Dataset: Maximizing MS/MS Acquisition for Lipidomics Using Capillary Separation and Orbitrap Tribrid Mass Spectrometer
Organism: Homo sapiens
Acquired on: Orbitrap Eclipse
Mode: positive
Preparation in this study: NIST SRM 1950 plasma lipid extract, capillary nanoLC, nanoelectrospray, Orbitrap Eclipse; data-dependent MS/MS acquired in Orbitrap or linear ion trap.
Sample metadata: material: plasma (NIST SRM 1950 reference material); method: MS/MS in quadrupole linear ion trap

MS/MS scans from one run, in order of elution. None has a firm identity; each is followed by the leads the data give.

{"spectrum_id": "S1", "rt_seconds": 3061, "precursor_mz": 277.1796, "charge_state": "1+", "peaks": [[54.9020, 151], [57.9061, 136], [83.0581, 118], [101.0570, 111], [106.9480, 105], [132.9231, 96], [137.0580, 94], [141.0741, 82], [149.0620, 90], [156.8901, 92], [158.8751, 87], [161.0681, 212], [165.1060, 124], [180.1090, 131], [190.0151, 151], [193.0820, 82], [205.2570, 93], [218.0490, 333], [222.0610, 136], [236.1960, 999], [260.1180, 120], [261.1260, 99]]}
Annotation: Ion formula probably C17H25O3+. Another ion of the same compound would help confirm this. Much of the strong signal is not assigned to this ion.

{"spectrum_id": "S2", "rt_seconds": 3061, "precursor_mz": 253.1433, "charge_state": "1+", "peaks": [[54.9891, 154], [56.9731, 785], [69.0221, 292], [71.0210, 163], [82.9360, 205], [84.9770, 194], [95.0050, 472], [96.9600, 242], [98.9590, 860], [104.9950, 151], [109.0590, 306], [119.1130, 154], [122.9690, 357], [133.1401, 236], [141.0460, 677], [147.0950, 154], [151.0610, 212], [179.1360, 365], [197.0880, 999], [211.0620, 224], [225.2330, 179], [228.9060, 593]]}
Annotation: Unassigned.

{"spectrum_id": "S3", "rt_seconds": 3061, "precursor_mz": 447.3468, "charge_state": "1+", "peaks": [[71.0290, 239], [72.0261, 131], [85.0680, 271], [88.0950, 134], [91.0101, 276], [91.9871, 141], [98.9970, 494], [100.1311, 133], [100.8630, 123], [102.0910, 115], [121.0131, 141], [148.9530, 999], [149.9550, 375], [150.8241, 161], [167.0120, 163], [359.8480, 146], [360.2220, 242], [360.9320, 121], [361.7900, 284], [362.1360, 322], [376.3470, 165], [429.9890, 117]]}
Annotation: Ion formula probably C28H47O4+. Much of the strong signal is not assigned to this ion.

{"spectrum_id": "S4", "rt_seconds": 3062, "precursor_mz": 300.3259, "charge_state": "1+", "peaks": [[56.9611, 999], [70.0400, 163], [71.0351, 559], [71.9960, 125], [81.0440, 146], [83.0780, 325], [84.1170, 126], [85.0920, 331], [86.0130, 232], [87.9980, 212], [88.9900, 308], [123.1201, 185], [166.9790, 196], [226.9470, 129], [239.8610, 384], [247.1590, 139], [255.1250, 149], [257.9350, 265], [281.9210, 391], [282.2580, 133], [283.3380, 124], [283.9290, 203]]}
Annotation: No confident match or formula.

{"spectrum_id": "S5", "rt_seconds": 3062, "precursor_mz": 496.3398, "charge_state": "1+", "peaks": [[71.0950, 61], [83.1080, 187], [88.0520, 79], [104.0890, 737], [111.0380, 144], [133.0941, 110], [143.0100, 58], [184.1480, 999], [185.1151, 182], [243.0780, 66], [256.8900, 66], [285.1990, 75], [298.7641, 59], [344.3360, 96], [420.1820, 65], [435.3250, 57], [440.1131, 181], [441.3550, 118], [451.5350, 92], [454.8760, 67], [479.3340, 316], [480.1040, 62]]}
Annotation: Ion formula probably C24H51NO7P+. Much of the strong signal is not assigned to this ion.

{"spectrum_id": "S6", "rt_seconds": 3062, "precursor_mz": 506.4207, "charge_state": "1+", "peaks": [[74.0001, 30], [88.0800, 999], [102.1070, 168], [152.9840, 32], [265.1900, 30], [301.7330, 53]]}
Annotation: Ion formula probably C31H56NO4+. Much of the strong signal is not assigned to this ion.

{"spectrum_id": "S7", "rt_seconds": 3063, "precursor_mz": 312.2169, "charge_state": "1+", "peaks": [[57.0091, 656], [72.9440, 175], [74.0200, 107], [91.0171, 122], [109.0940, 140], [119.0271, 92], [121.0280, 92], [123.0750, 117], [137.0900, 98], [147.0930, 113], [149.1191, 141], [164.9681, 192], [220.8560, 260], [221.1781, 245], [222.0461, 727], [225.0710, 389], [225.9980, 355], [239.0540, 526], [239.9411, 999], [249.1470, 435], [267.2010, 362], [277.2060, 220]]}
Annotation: Ion formula probably C17H30NO4+. Much of the strong signal is not assigned to this ion.

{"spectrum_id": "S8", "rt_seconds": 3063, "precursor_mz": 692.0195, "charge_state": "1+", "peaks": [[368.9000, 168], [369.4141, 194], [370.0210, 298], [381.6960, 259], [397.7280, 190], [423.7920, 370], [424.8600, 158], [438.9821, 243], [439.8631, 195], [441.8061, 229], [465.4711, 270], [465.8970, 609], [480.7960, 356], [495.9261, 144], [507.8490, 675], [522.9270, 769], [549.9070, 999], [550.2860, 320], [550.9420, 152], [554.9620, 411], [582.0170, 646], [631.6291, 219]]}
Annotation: Likely inorganic or metal-containing ion.

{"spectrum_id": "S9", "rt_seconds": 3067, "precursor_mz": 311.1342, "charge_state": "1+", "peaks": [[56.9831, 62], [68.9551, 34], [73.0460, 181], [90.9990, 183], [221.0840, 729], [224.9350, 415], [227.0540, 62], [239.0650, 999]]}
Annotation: Likely siloxane background ion. A better scan would help confirm this.

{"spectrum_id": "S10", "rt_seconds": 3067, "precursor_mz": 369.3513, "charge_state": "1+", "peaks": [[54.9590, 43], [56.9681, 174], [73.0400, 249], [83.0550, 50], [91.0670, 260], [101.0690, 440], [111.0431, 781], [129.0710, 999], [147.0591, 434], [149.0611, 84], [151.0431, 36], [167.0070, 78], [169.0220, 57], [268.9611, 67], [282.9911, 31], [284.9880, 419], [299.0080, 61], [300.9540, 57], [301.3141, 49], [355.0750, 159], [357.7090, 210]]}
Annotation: Ion formula probably C27H45+. May be an in-source fragment. Much of the strong signal is not assigned to this ion.

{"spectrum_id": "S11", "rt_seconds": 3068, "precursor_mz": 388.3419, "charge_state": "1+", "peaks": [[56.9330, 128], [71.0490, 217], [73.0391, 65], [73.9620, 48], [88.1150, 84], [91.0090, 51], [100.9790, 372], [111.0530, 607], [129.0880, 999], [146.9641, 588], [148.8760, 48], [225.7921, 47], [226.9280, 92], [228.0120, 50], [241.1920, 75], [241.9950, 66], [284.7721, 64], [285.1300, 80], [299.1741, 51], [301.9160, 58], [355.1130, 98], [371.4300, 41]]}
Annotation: No annotation.

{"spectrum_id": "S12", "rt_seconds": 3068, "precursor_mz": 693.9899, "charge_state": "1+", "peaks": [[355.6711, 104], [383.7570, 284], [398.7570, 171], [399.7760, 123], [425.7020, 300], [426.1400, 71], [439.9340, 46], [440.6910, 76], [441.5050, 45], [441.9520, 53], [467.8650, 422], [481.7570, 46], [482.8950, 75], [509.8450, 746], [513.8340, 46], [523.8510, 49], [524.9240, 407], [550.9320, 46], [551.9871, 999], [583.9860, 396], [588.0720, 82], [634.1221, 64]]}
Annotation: Likely inorganic or metal-containing ion.

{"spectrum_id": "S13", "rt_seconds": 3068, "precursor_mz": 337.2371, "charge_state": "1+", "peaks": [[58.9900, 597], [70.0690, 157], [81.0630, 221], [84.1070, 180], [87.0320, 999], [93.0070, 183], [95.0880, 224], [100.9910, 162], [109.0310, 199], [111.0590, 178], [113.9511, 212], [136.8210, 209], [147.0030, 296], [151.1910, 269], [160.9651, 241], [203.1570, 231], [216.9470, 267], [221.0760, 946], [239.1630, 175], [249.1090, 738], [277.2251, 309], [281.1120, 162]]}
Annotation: Ion formula probably C20H33O4+. Much of the strong signal is not assigned to this ion.

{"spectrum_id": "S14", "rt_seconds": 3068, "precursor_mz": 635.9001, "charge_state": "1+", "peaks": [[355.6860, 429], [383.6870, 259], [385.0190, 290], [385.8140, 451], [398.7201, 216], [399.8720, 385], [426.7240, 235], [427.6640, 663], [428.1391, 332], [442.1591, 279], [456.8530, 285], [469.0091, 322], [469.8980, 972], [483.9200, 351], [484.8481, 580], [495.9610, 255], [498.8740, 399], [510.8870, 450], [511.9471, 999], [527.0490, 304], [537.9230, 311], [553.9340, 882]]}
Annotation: Likely inorganic or metal-containing ion.

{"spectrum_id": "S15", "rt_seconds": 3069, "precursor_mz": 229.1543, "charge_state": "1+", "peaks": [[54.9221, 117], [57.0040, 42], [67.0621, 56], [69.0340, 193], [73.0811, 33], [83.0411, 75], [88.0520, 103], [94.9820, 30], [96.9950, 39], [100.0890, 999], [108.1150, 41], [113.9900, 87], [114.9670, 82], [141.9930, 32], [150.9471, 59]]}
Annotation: Ion formula probably C11H21N2O3+. A better scan would help confirm this.

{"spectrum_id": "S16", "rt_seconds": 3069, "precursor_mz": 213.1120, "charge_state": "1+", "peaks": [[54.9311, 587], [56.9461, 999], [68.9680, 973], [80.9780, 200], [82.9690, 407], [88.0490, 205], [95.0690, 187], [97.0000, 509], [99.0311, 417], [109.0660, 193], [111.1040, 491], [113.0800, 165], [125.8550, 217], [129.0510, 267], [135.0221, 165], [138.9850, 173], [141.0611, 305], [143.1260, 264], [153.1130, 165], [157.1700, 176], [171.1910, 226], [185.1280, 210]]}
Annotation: Unassigned.

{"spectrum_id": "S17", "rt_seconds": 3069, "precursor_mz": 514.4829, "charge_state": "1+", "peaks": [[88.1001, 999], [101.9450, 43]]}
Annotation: Ion formula probably C31H64NO4+. A better scan would help confirm this. Much of the strong signal is not assigned to this ion.

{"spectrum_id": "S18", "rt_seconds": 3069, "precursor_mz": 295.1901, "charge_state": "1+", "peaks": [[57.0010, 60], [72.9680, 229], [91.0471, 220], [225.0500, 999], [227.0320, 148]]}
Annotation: Ion formula probably C17H27O4+. Another ion of the same compound would help confirm this. Much of the strong signal is not assigned to this ion.

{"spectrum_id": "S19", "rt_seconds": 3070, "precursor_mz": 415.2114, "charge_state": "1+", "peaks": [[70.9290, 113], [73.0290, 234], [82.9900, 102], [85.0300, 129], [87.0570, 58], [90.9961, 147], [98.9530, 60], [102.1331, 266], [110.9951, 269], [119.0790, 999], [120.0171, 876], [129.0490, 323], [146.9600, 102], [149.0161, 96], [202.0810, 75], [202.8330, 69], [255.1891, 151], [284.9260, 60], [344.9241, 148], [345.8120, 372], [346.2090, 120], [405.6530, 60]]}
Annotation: Ion formula probably C24H31O6+. A better scan would help confirm this. Much of the strong signal is not assigned to this ion.

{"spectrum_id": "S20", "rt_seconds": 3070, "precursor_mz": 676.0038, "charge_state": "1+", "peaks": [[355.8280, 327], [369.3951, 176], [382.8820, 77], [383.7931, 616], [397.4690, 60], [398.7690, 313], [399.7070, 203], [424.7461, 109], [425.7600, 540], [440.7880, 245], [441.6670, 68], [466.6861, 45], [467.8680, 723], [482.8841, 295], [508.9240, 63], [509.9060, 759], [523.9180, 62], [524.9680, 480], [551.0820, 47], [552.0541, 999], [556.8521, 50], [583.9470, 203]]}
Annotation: Likely inorganic or metal-containing ion.

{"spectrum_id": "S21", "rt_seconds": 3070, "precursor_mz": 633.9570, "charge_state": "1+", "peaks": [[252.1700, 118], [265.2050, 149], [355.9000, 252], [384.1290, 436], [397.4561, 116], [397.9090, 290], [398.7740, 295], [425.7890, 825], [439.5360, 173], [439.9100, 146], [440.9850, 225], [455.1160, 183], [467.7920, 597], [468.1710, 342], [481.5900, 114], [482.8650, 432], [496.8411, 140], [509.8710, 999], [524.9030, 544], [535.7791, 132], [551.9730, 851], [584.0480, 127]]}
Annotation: Likely inorganic or metal-containing ion.

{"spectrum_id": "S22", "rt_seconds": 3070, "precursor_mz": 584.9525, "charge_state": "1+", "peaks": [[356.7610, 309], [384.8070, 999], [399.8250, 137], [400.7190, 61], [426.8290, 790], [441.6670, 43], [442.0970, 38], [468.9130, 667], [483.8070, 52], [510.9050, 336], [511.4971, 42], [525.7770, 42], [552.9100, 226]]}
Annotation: Likely inorganic or metal-containing ion.
